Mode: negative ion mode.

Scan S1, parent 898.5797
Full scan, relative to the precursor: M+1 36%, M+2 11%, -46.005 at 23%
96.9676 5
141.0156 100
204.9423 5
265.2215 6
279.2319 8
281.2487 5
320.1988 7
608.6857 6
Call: Ion formula probably C46H86NNaO12P-. This ion alone may not settle the call. It comes off at 3.2 min. Energy setting: 32.5.

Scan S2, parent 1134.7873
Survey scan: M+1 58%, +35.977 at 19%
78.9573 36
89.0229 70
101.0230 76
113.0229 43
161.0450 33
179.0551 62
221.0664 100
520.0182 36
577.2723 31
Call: [M-H]- of C60H113NO18; a weak lead is iGb3Cer d18:1/24:0, CCCCCCCCCCCCCC=CC(O)C(COC1OC(CO)C(OC2OC(CO)C(O)C(OC3OC(CO)C(O)C(O)C3O)C2O)C(O)C1O)NC(=O)CCCCCCCCCCCCCCCCCCCCCCC or something close to it. It comes off at 3.5 min. Energy setting: 32.5.

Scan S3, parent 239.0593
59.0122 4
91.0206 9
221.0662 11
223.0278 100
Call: Tentative formulas, best first: C11H12ClN2O2-, score 0.19; C8H15O6S-, score 0.11. It comes off at 3.1 min. Energy setting: 32.5.

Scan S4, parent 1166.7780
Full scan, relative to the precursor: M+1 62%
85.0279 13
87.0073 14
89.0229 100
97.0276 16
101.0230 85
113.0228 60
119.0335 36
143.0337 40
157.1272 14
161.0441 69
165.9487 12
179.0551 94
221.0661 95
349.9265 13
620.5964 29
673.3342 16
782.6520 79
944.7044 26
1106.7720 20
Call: Ion formula C60H112NO20-; adduct and structure open. It comes off at 3.4 min. Energy setting: 32.5.

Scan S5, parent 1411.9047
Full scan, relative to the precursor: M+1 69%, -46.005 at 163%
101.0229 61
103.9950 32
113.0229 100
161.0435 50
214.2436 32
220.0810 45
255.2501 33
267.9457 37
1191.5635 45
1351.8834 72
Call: Ion formula probably C71H131N2O25-. It comes off at 3.5 min. Energy setting: 32.5.

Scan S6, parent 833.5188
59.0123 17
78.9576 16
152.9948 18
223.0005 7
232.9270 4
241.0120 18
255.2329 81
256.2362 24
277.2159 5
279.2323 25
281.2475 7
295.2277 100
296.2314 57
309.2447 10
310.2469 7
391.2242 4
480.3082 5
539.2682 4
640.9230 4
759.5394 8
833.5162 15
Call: Likely the lipid PI 34:2 (C43H79O13P, [M-H]-). Confidence 0.73. The spectrum may be mixed. It comes off at 3.0 min. Energy setting: 32.5.
Annotated peaks: 152.9948: C3H6O5P-; 223.0005: C6H8O7P-; 241.0120: C6H10O8P-; 255.2329: C16H31O2-; 279.2323: C18H31O2-; 281.2475: C18H33O2-; 295.2277: C18H31O3-; 391.2242: C19H36O6P-; 833.5162: C43H78O13P- (precursor)

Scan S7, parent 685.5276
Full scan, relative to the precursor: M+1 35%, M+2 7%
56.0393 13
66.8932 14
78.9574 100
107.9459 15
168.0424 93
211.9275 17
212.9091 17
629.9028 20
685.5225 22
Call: Reads as inorganic or metal-containing ion. Confidence 0.65. It comes off at 3.0 min. Energy setting: 32.5.

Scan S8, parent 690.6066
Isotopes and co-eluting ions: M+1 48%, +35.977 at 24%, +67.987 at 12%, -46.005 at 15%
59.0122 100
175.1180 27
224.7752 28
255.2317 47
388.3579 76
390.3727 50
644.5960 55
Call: Ion formula C43H80NO5-; adduct and structure open. A better scan would help confirm this. It comes off at 3.5 min. Energy setting: 32.5.

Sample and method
Organism: Homo sapiens
Instrument: Thermo Q Exactive Orbitrap
Sample: material: whole blood; extract: methanol; clinical group: healthy control; method: reversed-phase C18, negative mode; sample source: Whole blood; disease state: Healthy control
Study: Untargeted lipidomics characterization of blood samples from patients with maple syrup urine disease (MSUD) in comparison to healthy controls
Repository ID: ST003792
